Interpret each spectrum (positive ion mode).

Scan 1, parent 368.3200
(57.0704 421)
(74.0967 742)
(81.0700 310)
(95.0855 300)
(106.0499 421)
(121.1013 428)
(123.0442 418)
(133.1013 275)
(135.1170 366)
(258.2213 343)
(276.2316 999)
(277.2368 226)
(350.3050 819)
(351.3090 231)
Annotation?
Fragments with one fitting formula: 135.1170 C10H15+, 133.1013 C10H13+, 106.0499 C3H8NO3+, 95.0855 C7H11+, 81.0700 C6H9+, 74.0967 C4H12N+, 57.0704 C4H9+. Observed at 323 s.

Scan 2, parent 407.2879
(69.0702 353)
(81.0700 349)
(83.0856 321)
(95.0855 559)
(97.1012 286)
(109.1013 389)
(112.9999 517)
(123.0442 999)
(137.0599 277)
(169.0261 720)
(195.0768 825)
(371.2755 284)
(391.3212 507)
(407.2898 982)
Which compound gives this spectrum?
Fragments with one fitting formula: 109.1013 C8H13+, 97.1012 C7H13+, 95.0855 C7H11+, 83.0856 C6H11+, 81.0700 C6H9+, 69.0702 C5H9+. Observed at 323 s.

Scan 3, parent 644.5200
(67.0546 584) (C5H7+)
(81.0700 708) (C6H9+)
(93.0699 454) (C7H9+)
(95.0855 702) (C7H11+)
(103.0390 451) (C4H7O3+)
(107.0856 513) (C8H11+)
(109.1013 565) (C8H13+)
(121.1013 817)
(135.1170 915) (C10H15+)
(149.1326 286) (C11H17+)
(259.2053 380) (C18H27O+)
(277.2156 999) (C18H29O2+)
(295.2261 556) (C18H31O3+)
(313.2365 345) (C18H33O4+)
What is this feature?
Likely formula C40H66O5 ([M+NH4]+, ion C40H70NO5+). Confidence 0.87. Observed at 323 s.

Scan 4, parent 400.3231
(72.0810 251) (C4H10N+)
(81.0700 489) (C6H9+)
(95.0855 531) (C7H11+)
(107.0855 238) (C8H11+)
(109.1013 390) (C8H13+)
(118.0863 228) (C5H12NO2+)
(121.1013 346)
(135.1170 438) (C10H15+)
(137.0460 999)
(149.1326 327) (C11H17+)
(151.0754 822) (C9H11O2+)
(191.1069 342) (C12H15O2+)
(323.2731 245) (C24H35+ loss of C2H7NO2)
(359.2945 282) (C24H39O2+ loss of C2H3N)
Which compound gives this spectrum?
Best ion formula, uncertain: C26H42NO2+. Confidence 0.58. Observed at 326 s.

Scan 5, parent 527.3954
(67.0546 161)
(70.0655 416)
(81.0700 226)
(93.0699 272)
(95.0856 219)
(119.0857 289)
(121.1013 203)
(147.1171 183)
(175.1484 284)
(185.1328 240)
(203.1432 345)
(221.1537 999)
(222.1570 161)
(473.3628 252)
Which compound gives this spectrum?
Precursor loses 3 H2O to 473.3628. Fragments with one fitting formula: 147.1171 C11H15+, 119.0857 C9H11+, 95.0856 C7H11+, 93.0699 C7H9+, 81.0700 C6H9+, 70.0655 C4H8N+, 67.0546 C5H7+. Possible markers: 70.0655 (proline immonium). Observed at 327 s.

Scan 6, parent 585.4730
(67.0545 262) (C5H7+)
(69.0702 178) (C5H9+)
(81.0700 579) (C6H9+)
(83.0856 171) (C6H11+)
(95.0855 588) (C7H11+)
(97.1012 205) (C7H13+)
(109.1012 418) (C8H13+)
(121.1013 239)
(123.1169 270) (C9H15+)
(135.1169 224) (C10H15+)
(261.2207 288) (C18H29O+)
(279.2312 999) (C18H31O2+)
(280.2346 218)
(297.2415 456) (C18H33O3+)
What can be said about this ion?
Best ion formula, uncertain: C34H65O7+. Observed at 330 s.

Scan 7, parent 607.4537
(70.0655 29)
(81.0698 40) (C6H9+)
(95.0855 42) (C7H11+)
(109.1013 24)
(121.1010 20)
(133.1013 21)
(145.0862 73) (C7H13O3+)
(293.2084 45) (C16H30NaO3+)
(337.2344 632) (C18H34NaO4+)
(338.2376 126)
(607.4542 999) (precursor)
What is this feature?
Best ion formula, uncertain: C34H64NaO7+. Observed at 331 s.

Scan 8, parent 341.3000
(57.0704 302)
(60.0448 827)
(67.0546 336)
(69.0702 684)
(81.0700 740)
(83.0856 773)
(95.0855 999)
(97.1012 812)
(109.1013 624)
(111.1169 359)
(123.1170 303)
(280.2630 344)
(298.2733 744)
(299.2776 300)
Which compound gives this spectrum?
Fragments with one fitting formula: 123.1170 C9H15+, 111.1169 C8H15+, 109.1013 C8H13+, 97.1012 C7H13+, 95.0855 C7H11+, 83.0856 C6H11+, 81.0700 C6H9+, 69.0702 C5H9+, 67.0546 C5H7+, 60.0448 C2H6NO+, 57.0704 C4H9+. Observed at 331 s.

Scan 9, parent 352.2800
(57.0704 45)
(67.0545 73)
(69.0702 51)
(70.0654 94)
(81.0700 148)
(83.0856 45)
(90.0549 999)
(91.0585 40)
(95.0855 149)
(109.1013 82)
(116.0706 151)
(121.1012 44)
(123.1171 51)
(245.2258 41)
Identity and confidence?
Fragments with one fitting formula: 123.1171 C9H15+, 116.0706 C5H10NO2+, 109.1013 C8H13+, 95.0855 C7H11+, 90.0549 C3H8NO2+, 81.0700 C6H9+, 70.0654 C4H8N+, 69.0702 C5H9+, 67.0545 C5H7+. Observed at 333 s.

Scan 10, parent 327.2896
(57.0704 173) (C4H9+)
(67.0545 137) (C5H7+)
(69.0702 200) (C5H9+)
(71.0858 141) (C5H11+)
(72.0811 143)
(81.0700 285) (C6H9+)
(83.0856 237) (C6H11+)
(90.0549 999)
(95.0855 302) (C7H11+)
(97.1012 199) (C7H13+)
(109.1012 197) (C8H13+)
(121.1013 201)
(135.1171 141) (C10H15+ loss of C10H24O3)
(310.2732 206)
What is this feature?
Likely formula C20H38O3 ([M+H]+, ion C20H39O3+). Confidence 0.70. Observed at 334 s.
Candidates for C20H38O3 [M+H]+, with the chance of each: ethyl 8-(3-octyloxiran-2-yl)octanoate, CCCCCCCCC1OC1CCCCCCCC(=O)OCC: 0.14; not listed: 0.86

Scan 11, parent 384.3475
(71.0858 609) (C5H11+)
(74.0603 363) (C3H8NO+)
(81.0700 361) (C6H9+)
(88.1121 281) (C5H14N+)
(95.0855 474) (C7H11+)
(102.0550 509) (C4H8NO2+)
(120.0657 936) (C4H10NO3+)
(150.0583 390)
(154.0499 999)
(163.1480 465) (C12H19+)
(296.2574 558) (C18H34NO2+ loss of C5H12O)
(322.3097 516) (C21H40NO+ loss of C2H6O2)
(366.2639 563)
(366.3362 474) (C23H44NO2+ loss of H2O)
Best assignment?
Likely formula C23H45NO3 ([M+H]+, ion C23H46NO3+). Confidence 0.82. Observed at 334 s.

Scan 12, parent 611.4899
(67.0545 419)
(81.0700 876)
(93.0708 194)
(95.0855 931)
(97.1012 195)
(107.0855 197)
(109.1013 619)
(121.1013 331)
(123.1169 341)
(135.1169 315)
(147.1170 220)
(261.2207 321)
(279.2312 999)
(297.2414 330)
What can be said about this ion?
Fragments with one fitting formula: 147.1170 C11H15+, 135.1169 C10H15+, 123.1169 C9H15+, 109.1013 C8H13+, 107.0855 C8H11+, 97.1012 C7H13+, 95.0855 C7H11+, 93.0708 C7H9+, 81.0700 C6H9+, 67.0545 C5H7+. Observed at 337 s.

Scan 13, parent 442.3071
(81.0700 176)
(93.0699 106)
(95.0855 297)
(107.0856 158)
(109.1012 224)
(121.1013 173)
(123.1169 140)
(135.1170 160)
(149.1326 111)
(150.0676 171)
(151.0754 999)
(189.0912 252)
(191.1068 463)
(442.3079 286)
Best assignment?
Ranked ion formulas (unconfirmed): C26H40N3O3+ (score 0.47, explains 96%). Fragments with one fitting formula: 149.1326 C11H17+, 135.1170 C10H15+, 123.1169 C9H15+, 109.1012 C8H13+, 107.0856 C8H11+, 95.0855 C7H11+, 93.0699 C7H9+, 81.0700 C6H9+. Observed at 338 s.

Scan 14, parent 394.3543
(57.0703 212) (C4H9+)
(71.0858 244) (C5H11+)
(72.0811 159)
(85.1013 155) (C6H13+)
(89.0597 999)
(107.0704 107) (C4H11O3+)
(112.9999 180)
(114.0915 712)
(123.0442 300)
(131.1181 779)
(133.0861 462)
(151.0965 105) (C6H15O4+)
(169.0261 335)
(195.1231 848) (C8H19O5+ loss of C13H29N)
What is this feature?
Ion formula C21H48NO5+; adduct and structure open. Likely class: Organooxygen compounds. This scan alone may not settle the call. Confidence 0.93. Observed at 338 s.

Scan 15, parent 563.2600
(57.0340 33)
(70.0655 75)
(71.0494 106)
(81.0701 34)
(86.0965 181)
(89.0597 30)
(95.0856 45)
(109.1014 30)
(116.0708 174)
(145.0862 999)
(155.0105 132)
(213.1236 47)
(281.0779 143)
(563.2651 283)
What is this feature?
Fragments with one fitting formula: 116.0708 C5H10NO2+, 86.0965 C5H12N+, 70.0655 C4H8N+. Possible markers: 86.0965 (leucine or isoleucine immonium). Observed at 342 s.

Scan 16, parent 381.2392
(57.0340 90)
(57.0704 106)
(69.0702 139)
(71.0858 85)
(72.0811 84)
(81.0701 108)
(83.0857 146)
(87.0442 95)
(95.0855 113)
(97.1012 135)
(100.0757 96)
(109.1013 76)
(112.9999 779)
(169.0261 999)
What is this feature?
Fragments with one fitting formula: 109.1013 C8H13+, 97.1012 C7H13+, 95.0855 C7H11+, 87.0442 C4H7O2+, 83.0857 C6H11+, 81.0701 C6H9+, 72.0811 C4H10N+, 71.0858 C5H11+, 69.0702 C5H9+, 57.0704 C4H9+, 57.0340 C3H5O+. Observed at 342 s.

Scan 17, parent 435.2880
(69.0702 83) (C5H9+)
(81.0700 157) (C6H9+)
(95.0856 177) (C7H11+)
(97.1012 84) (C7H13+)
(109.1013 123) (C8H13+)
(112.9999 812) (CH6O4P+)
(123.0442 153) (C7H7O2+)
(154.0865 106)
(169.0261 836) (C4H10O5P+)
(171.1129 214)
(187.0368 107) (C4H12O6P+)
(218.1541 999)
(219.1574 163)
(419.2696 84)
Annotation?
Likely formula C22H43O6P ([M+H]+, ion C22H44O6P+). This scan alone may not settle the call. Confidence 0.83. Observed at 342 s.
Candidates for C22H43O6P [M+H]+, with the chance of each: CCCCCCCCC=CCCCCCCC=COCC(O)COP(=O)(O)OC (in silico): 0.12; not listed: 0.88

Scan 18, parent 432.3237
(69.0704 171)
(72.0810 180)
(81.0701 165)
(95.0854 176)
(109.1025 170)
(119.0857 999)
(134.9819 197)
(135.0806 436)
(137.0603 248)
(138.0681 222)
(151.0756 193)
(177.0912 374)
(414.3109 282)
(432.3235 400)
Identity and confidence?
Ranked ion formulas (unconfirmed): C23H47NO4P+ (score 0.49, explains 87%). Fragments with one fitting formula: 119.0857 C9H11+, 109.1025 C8H13+, 95.0854 C7H11+, 81.0701 C6H9+, 72.0810 C4H10N+, 69.0704 C5H9+. Observed at 345 s.

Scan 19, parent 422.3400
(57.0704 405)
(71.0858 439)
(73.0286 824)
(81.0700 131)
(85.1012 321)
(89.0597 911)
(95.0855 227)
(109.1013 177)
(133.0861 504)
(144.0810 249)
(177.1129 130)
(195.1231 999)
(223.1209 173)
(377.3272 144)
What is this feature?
Fragments with one fitting formula: 144.0810 C10H10N+, 109.1013 C8H13+, 95.0855 C7H11+, 89.0597 C4H9O2+, 85.1012 C6H13+, 81.0700 C6H9+, 73.0286 C3H5O2+, 71.0858 C5H11+, 57.0704 C4H9+. Possible markers: 89.0597 (polyethylene glycol unit). Observed at 346 s.

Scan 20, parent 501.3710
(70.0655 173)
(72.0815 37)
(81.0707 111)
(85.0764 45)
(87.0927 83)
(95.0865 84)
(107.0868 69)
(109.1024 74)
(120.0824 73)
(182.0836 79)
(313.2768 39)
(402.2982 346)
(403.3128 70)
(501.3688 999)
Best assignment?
Fragments with one fitting formula: 109.1024 C8H13+, 107.0868 C8H11+, 95.0865 C7H11+, 87.0927 C4H11N2+, 85.0764 C4H9N2+, 81.0707 C6H9+, 72.0815 C4H10N+, 70.0655 C4H8N+. Possible markers: 70.0655 (proline immonium). Observed at 347 s.

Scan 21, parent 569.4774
(69.0702 704) (C5H9+)
(81.0700 558) (C6H9+)
(83.0856 757) (C6H11+)
(95.0855 625) (C7H11+)
(97.1012 999) (C7H13+)
(109.1013 405) (C8H13+)
(111.1169 493) (C8H15+)
(121.1013 492)
(135.1170 445) (C10H15+)
(217.1951 576) (C16H25+)
(235.2055 544) (C16H27O+)
(253.2159 576) (C16H29O2+)
(263.2365 387) (C18H31O+)
(281.2468 345) (C18H33O2+)
What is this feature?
Likely formula C34H64O6 ([M+H]+, ion C34H65O6+). Confidence 0.85. Observed at 347 s.

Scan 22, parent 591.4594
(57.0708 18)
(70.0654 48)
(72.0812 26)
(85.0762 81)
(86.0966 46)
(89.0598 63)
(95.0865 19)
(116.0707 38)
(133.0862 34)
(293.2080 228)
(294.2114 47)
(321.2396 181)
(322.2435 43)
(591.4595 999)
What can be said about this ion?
Fragments with one fitting formula: 116.0707 C5H10NO2+, 95.0865 C7H11+, 89.0598 C4H9O2+, 86.0966 C5H12N+, 85.0762 C4H9N2+, 72.0812 C4H10N+, 70.0654 C4H8N+, 57.0708 C4H9+. Possible markers: 89.0598 (polyethylene glycol unit), 86.0966 (leucine or isoleucine immonium), 70.0654 (proline immonium). Observed at 347 s.

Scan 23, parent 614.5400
(69.0702 366) (C5H9+)
(81.0700 446) (C6H9+)
(83.0857 384) (C6H11+)
(87.0441 999) (C4H7O2+)
(95.0866 396) (C7H11+)
(97.1013 700) (C7H13+)
(111.1169 334) (C8H15+)
(121.1013 360)
(135.1171 399) (C10H15+)
(217.1985 513)
(235.2056 678) (C16H27O+)
(253.2160 995) (C16H29O2+)
(263.2365 510) (C18H31O+)
(281.2469 839) (C18H33O2+)
What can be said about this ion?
Best ion formula, uncertain: C36H72NO6+. Confidence 0.78. Observed at 347 s.

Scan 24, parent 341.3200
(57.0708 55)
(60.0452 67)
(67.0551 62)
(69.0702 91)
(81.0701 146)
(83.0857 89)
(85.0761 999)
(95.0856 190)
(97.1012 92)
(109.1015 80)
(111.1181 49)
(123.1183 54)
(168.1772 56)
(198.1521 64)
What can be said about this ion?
Fragments with one fitting formula: 109.1015 C8H13+, 97.1012 C7H13+, 95.0856 C7H11+, 85.0761 C4H9N2+, 83.0857 C6H11+, 81.0701 C6H9+, 69.0702 C5H9+, 67.0551 C5H7+, 60.0452 C2H6NO+, 57.0708 C4H9+. Observed at 350 s.

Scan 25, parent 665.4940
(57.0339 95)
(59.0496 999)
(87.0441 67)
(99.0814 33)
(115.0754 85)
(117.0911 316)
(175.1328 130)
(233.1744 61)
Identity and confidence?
Fragments with one fitting formula: 87.0441 C4H7O2+, 59.0496 C3H7O+, 57.0339 C3H5O+. Observed at 357 s.

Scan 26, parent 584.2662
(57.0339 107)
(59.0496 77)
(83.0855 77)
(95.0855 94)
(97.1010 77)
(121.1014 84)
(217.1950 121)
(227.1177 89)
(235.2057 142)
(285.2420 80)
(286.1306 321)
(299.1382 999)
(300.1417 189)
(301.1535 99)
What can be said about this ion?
Fragments with one fitting formula: 97.1010 C7H13+, 95.0855 C7H11+, 83.0855 C6H11+, 59.0496 C3H7O+, 57.0339 C3H5O+. Observed at 363 s.

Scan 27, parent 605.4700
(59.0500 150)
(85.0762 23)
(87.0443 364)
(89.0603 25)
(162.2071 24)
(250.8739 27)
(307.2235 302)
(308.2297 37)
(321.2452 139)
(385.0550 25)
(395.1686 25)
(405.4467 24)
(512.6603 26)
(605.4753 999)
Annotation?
Fragments with one fitting formula: 89.0603 C4H9O2+, 87.0443 C4H7O2+, 85.0762 C4H9N2+, 59.0500 C3H7O+. Observed at 363 s.

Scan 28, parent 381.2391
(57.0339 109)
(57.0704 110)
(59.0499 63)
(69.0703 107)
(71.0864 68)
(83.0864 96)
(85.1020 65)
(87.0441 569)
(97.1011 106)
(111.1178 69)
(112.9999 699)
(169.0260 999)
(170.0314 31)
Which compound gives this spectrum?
Ranked ion formulas (unconfirmed): C18H38O6P+ (score 0.23, explains 97%). Fragments with one fitting formula: 111.1178 C8H15+, 97.1011 C7H13+, 87.0441 C4H7O2+, 85.1020 C6H13+, 83.0864 C6H11+, 71.0864 C5H11+, 69.0703 C5H9+, 59.0499 C3H7O+, 57.0704 C4H9+, 57.0339 C3H5O+. Observed at 375 s.

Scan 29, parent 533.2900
(69.0707 55) (C5H9+)
(71.0500 183) (C4H7O+)
(120.9671 63)
(145.0861 786) (C7H13O3+)
(176.9925 999) (C3H7NaO5P+)
(195.0032 613) (C3H9NaO6P+)
(247.0384 194)
(265.0479 113)
(321.0713 214) (C10H19NaO8P+)
(339.2945 159)
(371.2018 129)
(389.2055 617) (C17H35NaO6P+ loss of C7H12O3)
(390.2143 102)
(533.2842 588) (precursor)
What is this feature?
Best ion formula, uncertain: C24H47NaO9P+. Observed at 380 s.

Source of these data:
Organism: Mus musculus
MS platform: Q Exactive
Sample: time: age 10 weeks; method: RPLC positive mode Q Exactive; genotype: Ldlr knockout; material: feces; medium: high-fat diet; treatment: intermittent hypoxia and hypercapnia; health: obstructive sleep apnea model
Project: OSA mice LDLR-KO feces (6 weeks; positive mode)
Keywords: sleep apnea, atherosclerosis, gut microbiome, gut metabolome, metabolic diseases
